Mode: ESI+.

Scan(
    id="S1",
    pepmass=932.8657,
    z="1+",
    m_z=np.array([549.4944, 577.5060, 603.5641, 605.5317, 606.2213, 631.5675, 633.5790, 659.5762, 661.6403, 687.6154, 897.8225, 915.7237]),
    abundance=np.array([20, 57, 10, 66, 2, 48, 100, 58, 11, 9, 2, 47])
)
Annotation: Composition C59H114NO6+; not identified further. RT = 1743 s

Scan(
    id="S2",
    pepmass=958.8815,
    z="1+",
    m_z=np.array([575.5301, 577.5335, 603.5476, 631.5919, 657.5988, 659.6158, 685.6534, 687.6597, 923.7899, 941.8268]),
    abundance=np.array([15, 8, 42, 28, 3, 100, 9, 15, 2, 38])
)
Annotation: Tentative composition C61H116NO6+. This scan alone may not settle the call. RT = 1744 s

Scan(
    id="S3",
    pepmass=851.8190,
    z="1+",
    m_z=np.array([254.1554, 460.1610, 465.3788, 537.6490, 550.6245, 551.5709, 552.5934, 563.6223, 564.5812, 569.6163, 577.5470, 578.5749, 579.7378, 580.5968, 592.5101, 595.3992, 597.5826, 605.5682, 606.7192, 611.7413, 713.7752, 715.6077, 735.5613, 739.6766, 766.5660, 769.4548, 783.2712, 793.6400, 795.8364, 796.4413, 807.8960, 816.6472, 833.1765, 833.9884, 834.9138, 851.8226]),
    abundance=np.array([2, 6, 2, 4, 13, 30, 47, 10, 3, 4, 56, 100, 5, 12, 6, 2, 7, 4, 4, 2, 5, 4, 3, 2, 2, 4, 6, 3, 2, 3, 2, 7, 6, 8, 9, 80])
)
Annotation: Tentative composition C53H107N2O5+. This scan alone may not settle the call. RT = 1742 s

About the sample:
Source: Homo sapiens
Acquired on: LTQ Orbitrap Velos
Treatment: viral protein orf8 plasmid
Material: cells
Time: 48 h
Strain: HEK293T
Data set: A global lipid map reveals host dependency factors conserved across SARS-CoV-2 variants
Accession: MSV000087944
